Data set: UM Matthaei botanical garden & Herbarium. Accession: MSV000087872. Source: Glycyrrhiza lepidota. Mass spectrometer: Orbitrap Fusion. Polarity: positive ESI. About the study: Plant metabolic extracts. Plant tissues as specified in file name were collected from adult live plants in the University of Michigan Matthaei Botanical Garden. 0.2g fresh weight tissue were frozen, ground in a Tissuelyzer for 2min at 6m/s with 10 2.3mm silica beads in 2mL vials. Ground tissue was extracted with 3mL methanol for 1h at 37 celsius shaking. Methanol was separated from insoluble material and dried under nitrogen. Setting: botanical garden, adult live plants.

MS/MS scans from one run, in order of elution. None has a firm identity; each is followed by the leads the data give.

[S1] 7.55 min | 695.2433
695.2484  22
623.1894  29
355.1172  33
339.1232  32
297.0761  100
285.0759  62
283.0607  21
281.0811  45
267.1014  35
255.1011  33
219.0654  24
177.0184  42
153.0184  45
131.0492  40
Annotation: Ranked ion formulas (unconfirmed): C35H39N2O13+ (100% of fragment height).

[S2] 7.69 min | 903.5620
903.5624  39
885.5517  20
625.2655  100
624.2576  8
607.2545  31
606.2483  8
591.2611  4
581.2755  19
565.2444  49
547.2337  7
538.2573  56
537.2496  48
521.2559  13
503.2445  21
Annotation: [M+H]+ of C55H74N4O7; a weak lead is C=Cc1c(C)c2cc3nc(c4c5nc(cc6[nH]c(cc1[nH]2)c(C)c6CC)C(C)=C5C(=O)OC4(O)C(=O)OC)C(CCC(=O)OCC=C(C)CCCC(C)CCCC(C)CCCC(C)C)C3C or something close to it. Likely class: Tetrapyrroles and derivatives.
Ranked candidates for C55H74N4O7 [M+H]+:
C=Cc1c(C)c2cc3nc(c4c5nc(cc6[nH]c(cc1[nH]2)c(C)c6CC)C(C)=C5C(=O)OC4(O)C(=O)OC)C(CCC(=O)OCC=C(C)CCCC(C)CCCC(C)CCCC(C)C)C3C: 0.63
none of these: 0.37
Peaks:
903.5624 C55H75N4O7+ (precursor)
885.5517 C55H73N4O6+ (loss of H2O)
625.2655 C35H37N4O7+
607.2545 C35H35N4O6+
606.2483 C37H36NO7+
581.2755 C34H37N4O5+
565.2444 C33H33N4O5+
547.2337 C33H31N4O4+
537.2496 C32H33N4O4+

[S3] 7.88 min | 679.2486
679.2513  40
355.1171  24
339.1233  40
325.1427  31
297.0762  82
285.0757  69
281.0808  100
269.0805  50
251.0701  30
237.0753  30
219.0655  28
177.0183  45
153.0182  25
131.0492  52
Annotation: C32H45ClNaO12+; most likely C32H45ClO12 as [M+Na]+. No structure assigned. A better scan would help confirm this.
Peaks:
679.2513 C32H45ClNaO12+ (precursor)
339.1233 C20H19O5+
297.0762 C17H13O5+
285.0757 C16H13O5+
281.0808 C17H13O4+
251.0701 C16H11O3+
237.0753 C12H13O5+
219.0655 C12H11O4+
177.0183 C9H5O4+
153.0182 C7H5O4+
131.0492 C9H7O+

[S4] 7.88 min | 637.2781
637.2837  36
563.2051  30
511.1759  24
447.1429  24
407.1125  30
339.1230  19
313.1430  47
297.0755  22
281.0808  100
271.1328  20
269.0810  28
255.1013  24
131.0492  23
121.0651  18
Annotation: Fragments with one fitting formula: 121.0651 C8H9O+. Ranked ion formulas (unconfirmed): C39H41O8+ (100% of fragment height).

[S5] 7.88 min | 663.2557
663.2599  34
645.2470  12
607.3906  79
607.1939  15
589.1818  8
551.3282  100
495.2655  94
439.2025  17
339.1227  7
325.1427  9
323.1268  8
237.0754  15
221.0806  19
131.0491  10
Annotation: Losses from the precursor: H2O to 645.2470, C4H8 to 607.1939.

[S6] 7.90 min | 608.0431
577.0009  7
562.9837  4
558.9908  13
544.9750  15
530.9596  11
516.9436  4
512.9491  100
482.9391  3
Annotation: Likely inorganic or metal-containing ion.

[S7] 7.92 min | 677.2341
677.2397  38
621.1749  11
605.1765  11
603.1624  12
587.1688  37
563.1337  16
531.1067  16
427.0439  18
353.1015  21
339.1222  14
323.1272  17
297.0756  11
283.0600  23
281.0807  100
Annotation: Tentative composition C32H43ClNaO12+. A better scan would help confirm this.
Peaks:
677.2397 C32H43ClNaO12+ (precursor)
621.1749 C28H35ClNaO12+ (loss of C4H8)
603.1624 C28H33ClNaO11+ (loss of C4H10O)
427.0439 C18H16ClO10+
283.0600 C16H11O5+
281.0807 C17H13O4+

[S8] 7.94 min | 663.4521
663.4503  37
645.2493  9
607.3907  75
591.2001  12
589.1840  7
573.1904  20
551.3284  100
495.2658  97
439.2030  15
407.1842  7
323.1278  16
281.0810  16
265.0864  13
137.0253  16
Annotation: Likely Tris(2,4-di-tert-butylphenyl)phosphate, CC(C)(C)c1ccc(OP(=O)(Oc2ccc(C(C)(C)C)cc2C(C)(C)C)Oc2ccc(C(C)(C)C)cc2C(C)(C)C)c(C(C)(C)C)c1 (C42H63O4P, [M+H]+). Likely class: Organic phosphoric acids and derivatives.
Ranked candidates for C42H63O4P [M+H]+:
Tris(2,4-di-tert-butylphenyl)phosphate, CC(C)(C)c1ccc(OP(=O)(Oc2ccc(C(C)(C)C)cc2C(C)(C)C)Oc2ccc(C(C)(C)C)cc2C(C)(C)C)c(C(C)(C)C)c1: 0.87
none of these: 0.13
Peaks:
663.4503 C42H64O4P+ (precursor)
607.3907 C38H56O4P+ (loss of C4H8)
551.3284 C34H48O4P+
495.2658 C30H40O4P+
439.2030 C26H32O4P+

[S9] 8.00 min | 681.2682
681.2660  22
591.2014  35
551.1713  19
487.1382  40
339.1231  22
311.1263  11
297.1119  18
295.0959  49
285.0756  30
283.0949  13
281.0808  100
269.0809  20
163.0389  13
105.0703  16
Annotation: Tentative composition C40H41O10+.
Ranked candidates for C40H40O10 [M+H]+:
CC1(C)OC(C)(C)C(Cc2c(O)ccc3c2OC(c2ccc(O)cc2)CC3=O)OC1Cc1c(O)ccc2c1OC(c1ccc(O)cc1)CC2=O: 0.10
none of these: 0.90
Peaks:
681.2660 C40H41O10+ (precursor)
591.2014 C36H31O8+ (loss of C4H10O2)
551.1713 C33H27O8+
487.1382 C28H23O8+
339.1231 C20H19O5+
311.1263 C19H19O4+
297.1119 C18H17O4+
295.0959 C18H15O4+
285.0756 C16H13O5+
283.0949 C17H15O4+
281.0808 C17H13O4+
269.0809 C16H13O4+
163.0389 C9H7O3+
105.0703 C8H9+

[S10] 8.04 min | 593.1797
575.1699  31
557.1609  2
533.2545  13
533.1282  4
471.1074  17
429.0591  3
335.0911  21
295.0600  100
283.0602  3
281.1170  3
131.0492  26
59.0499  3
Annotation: Losses from the precursor: H2O to 575.1699. Ranked ion formulas (unconfirmed): C35H29O9+ (89% of fragment height); C23H33N2O16+ (90% of fragment height). If C35H29O9+: peaks explained: 575.1699 C35H27O8+, 471.1074 C27H19O8+, 335.0911 C20H15O5+, 295.0600 C17H11O5+, 131.0492 C9H7O+.

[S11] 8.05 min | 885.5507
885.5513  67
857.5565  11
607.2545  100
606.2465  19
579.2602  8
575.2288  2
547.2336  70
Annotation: [M+H]+ of C55H72N4O6; a weak lead is Pheophytin-b, C=Cc1c(C)c2cc3nc(c4c5[nH]c(cc6nc(cc1[nH]2)C(C=O)=C6CC)c(C)c5C(=O)C4C(=O)OC)C(CCC(=O)OCC=C(C)CCCC(C)CCCC(C)CCCC(C)C)C3C or something close to it. Likely class: Tetrapyrroles and derivatives.
Ranked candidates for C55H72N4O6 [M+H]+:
Pheophytin-b, C=Cc1c(C)c2cc3nc(c4c5[nH]c(cc6nc(cc1[nH]2)C(C=O)=C6CC)c(C)c5C(=O)C4C(=O)OC)C(CCC(=O)OCC=C(C)CCCC(C)CCCC(C)CCCC(C)C)C3C: 0.67
none of these: 0.33
Peaks:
885.5513 C55H73N4O6+ (precursor)
857.5565 C54H73N4O5+ (loss of CO)
607.2545 C35H35N4O6+
606.2465 C35H34N4O6+•
579.2602 C34H35N4O5+
547.2336 C33H31N4O4+

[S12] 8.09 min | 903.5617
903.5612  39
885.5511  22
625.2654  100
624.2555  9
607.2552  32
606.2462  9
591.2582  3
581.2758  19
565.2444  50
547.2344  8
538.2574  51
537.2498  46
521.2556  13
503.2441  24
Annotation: [M+H]+ of C55H74N4O7; a weak lead is C=Cc1c(C)c2cc3nc(c4c5nc(cc6[nH]c(cc1[nH]2)c(C)c6CC)C(C)=C5C(=O)OC4(O)C(=O)OC)C(CCC(=O)OCC=C(C)CCCC(C)CCCC(C)CCCC(C)C)C3C or something close to it. Likely class: Tetrapyrroles and derivatives.
Ranked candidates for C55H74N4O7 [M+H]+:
C=Cc1c(C)c2cc3nc(c4c5nc(cc6[nH]c(cc1[nH]2)c(C)c6CC)C(C)=C5C(=O)OC4(O)C(=O)OC)C(CCC(=O)OCC=C(C)CCCC(C)CCCC(C)CCCC(C)C)C3C: 0.63
none of these: 0.37
Peaks:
903.5612 C55H75N4O7+ (precursor)
885.5511 C55H73N4O6+ (loss of H2O)
625.2654 C35H37N4O7+
607.2552 C35H35N4O6+
606.2462 C37H36NO7+
581.2758 C34H37N4O5+
565.2444 C33H33N4O5+
547.2344 C33H31N4O4+
537.2498 C32H33N4O4+

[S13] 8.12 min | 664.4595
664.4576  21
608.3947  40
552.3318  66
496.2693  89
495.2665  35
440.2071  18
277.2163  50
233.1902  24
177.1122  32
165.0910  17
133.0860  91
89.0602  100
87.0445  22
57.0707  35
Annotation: Tentative composition C34H66NO11+.
Peaks:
664.4576 C34H66NO11+ (precursor)
277.2163 C18H29O2+
233.1902 C16H25O+
177.1122 C8H17O4+
165.0910 C10H13O2+
133.0860 C6H13O3+
89.0602 C4H9O2+
87.0445 C4H7O2+
57.0707 C4H9+

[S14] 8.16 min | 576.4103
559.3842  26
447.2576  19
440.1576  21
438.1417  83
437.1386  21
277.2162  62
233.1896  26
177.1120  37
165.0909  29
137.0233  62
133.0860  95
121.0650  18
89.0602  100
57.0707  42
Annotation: Tentatively Anapoe-X-114, CC(C)(C)CC(C)(C)c1ccc(OCCOCCOCCOCCOCCOCCOCCOCCO)cc1 (C30H54O9, [M+NH4]+).
Ranked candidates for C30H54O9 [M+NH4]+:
Anapoe-X-114, CC(C)(C)CC(C)(C)c1ccc(OCCOCCOCCOCCOCCOCCOCCOCCO)cc1: 0.50
CCCCCCCCc1ccc(OCCOCCOCCOCCOCCOCCOCCOCCO)cc1: 0.11
none of these: 0.39
Peaks:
559.3842 C30H55O9+ (loss of NH3)
447.2576 C22H39O9+
277.2162 C18H29O2+
233.1896 C16H25O+
177.1120 C8H17O4+
165.0909 C10H13O2+
137.0233 C7H5O3+
133.0860 C6H13O3+
121.0650 C8H9O+
89.0602 C4H9O2+
57.0707 C4H9+

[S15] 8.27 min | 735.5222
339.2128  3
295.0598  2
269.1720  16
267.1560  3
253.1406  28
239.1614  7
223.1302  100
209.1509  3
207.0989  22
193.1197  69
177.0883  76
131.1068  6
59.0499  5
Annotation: Tentative composition C37H76NaO12+. Another ion of the same compound would help confirm this.
Peaks:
269.1720 C13H26NaO4+
239.1614 C12H24NaO3+
131.1068 C7H15O2+
59.0499 C3H7O+

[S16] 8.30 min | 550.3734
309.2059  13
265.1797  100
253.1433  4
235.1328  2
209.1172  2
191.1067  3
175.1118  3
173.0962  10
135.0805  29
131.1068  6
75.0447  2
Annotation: Tentatively CCCCOCCOCC(O)COc1ccc(C(C)(C)c2ccc(OCC(O)COCCCC)cc2)cc1 (C31H48O7, [M+NH4]+). Likely class: Benzene and substituted derivatives.
Ranked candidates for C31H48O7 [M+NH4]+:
CCCCOCCOCC(O)COc1ccc(C(C)(C)c2ccc(OCC(O)COCCCC)cc2)cc1: 0.65
CC(C)COCCOCC(O)COc1ccc(C(C)(C)c2ccc(OCC(O)COCC(C)C)cc2)cc1 (in silico): 0.03
none of these: 0.32
Peaks:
309.2059 C18H29O4+
265.1797 C16H25O3+
173.0962 C12H13O+
135.0805 C9H11O+
131.1068 C7H15O2+

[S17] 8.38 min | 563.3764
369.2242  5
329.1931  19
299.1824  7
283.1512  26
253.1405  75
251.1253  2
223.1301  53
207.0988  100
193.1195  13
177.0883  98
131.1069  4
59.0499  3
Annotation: Ranked ion formulas (unconfirmed): C27H56NaO10+ (96% of fragment height).

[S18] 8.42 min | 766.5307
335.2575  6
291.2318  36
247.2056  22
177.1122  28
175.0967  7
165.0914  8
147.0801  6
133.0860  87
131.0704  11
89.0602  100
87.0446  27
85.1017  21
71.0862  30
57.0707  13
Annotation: [M+NH4]+ of C39H72O13; a weak lead is CCCCCCCCCc1ccc(OCCOCCOCCOCCOCCOCCOCCOCCOCCOCCOCCOCCO)cc1 or something close to it.
Ranked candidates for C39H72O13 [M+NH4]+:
CCCCCCCCCc1ccc(OCCOCCOCCOCCOCCOCCOCCOCCOCCOCCOCCOCCO)cc1: 0.33
CCCCCCC(C)(C)c1ccc(OCCOCCOCCOCCOCCOCCOCCOCCOCCOCCOCCOCCO)cc1: 0.04
none of these: 0.63
Peaks:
335.2575 C21H35O3+
291.2318 C19H31O2+
247.2056 C17H27O+
177.1122 C8H17O4+
175.0967 C8H15O4+
165.0914 C10H13O2+
147.0801 C10H11O+
133.0860 C6H13O3+
131.0704 C6H11O3+
89.0602 C4H9O2+
87.0446 C4H7O2+
85.1017 C6H13+
71.0862 C5H11+
57.0707 C4H9+

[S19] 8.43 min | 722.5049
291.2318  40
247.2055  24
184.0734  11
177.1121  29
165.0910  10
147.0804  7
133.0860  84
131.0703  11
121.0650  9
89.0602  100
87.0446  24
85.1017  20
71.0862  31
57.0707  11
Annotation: [M+NH4]+ of C37H68O12; a weak lead is CCCCCCCCCc1ccc(OCCOCCOCCOCCOCCOCCOCCOCCOCCOCCOCCO)cc1 or something close to it. Likely class: Phenol ethers.
Ranked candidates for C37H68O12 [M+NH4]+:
CCCCCCCCCc1ccc(OCCOCCOCCOCCOCCOCCOCCOCCOCCOCCOCCO)cc1: 0.37
CCCCCCC(C)(C)c1ccc(OCCOCCOCCOCCOCCOCCOCCOCCOCCOCCOCCO)cc1: 0.11
CCC(C)CCC(CC)c1ccc(OCCOCCOCCOCCOCCOCCOCCOCCOCCOCCOCCO)cc1: 0.06
none of these: 0.46
Peaks:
291.2318 C19H31O2+
247.2055 C17H27O+
184.0734 C9H12O4+•
177.1121 C8H17O4+
165.0910 C10H13O2+
147.0804 C10H11O+
133.0860 C6H13O3+
131.0703 C6H11O3+
121.0650 C8H9O+
89.0602 C4H9O2+
87.0446 C4H7O2+
85.1017 C6H13+
71.0862 C5H11+
57.0707 C4H9+

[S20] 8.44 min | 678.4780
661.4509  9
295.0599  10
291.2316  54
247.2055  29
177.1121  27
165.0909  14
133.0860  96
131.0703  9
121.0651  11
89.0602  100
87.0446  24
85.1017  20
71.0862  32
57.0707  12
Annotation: [M+NH4]+ of C35H64O11; a weak lead is CCCCCCCCCc1ccc(OCCOCCOCCOCCOCCOCCOCCOCCOCCOCCO)cc1 or something close to it.
Ranked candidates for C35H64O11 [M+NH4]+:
CCCCCCCCCc1ccc(OCCOCCOCCOCCOCCOCCOCCOCCOCCOCCO)cc1: 0.18
CCCCCCC(C)(C)c1ccc(OCCOCCOCCOCCOCCOCCOCCOCCOCCOCCO)cc1: 0.14
CC(C)CC(C)CC(C)c1ccc(OCCOCCOCCOCCOCCOCCOCCOCCOCCOCCO)cc1: 0.06
none of these: 0.62
Peaks:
661.4509 C35H65O11+ (loss of NH3)
291.2316 C19H31O2+
247.2055 C17H27O+
177.1121 C8H17O4+
165.0909 C10H13O2+
133.0860 C6H13O3+
131.0703 C6H11O3+
121.0651 C8H9O+
89.0602 C4H9O2+
87.0446 C4H7O2+
85.1017 C6H13+
71.0862 C5H11+
57.0707 C4H9+

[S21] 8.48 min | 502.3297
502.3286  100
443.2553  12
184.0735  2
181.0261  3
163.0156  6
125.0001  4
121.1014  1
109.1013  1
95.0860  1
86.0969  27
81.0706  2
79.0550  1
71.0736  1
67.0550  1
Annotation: C26H49NO6P+; most likely C26H48NO6P as [M+H]+. No structure assigned. Likely class: Glycerophospholipids.
Peaks:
502.3286 C26H49NO6P+ (precursor)
443.2553 C23H40O6P+ (loss of C3H9N)
184.0735 C5H15NO4P+
181.0261 C5H10O5P+
163.0156 C5H8O4P+
125.0001 C2H6O4P+
95.0860 C7H11+
86.0969 C5H12N+
81.0706 C6H9+

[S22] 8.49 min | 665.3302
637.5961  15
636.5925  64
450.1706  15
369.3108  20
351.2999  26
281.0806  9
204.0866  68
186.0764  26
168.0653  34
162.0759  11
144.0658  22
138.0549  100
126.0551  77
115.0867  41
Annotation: Fragments with one fitting formula: 144.0658 C6H10NO3+, 115.0867 C5H11N2O+.

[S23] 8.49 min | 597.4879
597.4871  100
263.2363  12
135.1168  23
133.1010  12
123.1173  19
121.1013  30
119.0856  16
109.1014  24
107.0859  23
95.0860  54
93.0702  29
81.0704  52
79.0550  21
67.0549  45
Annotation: Tentative composition C39H65O4+.
Peaks:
597.4871 C39H65O4+ (precursor)
263.2363 C18H31O+
135.1168 C10H15+
133.1010 C10H13+
123.1173 C9H15+
121.1013 C9H13+
119.0856 C9H11+
109.1014 C8H13+
107.0859 C8H11+
95.0860 C7H11+
93.0702 C7H9+
81.0704 C6H9+
79.0550 C6H7+
67.0549 C5H7+
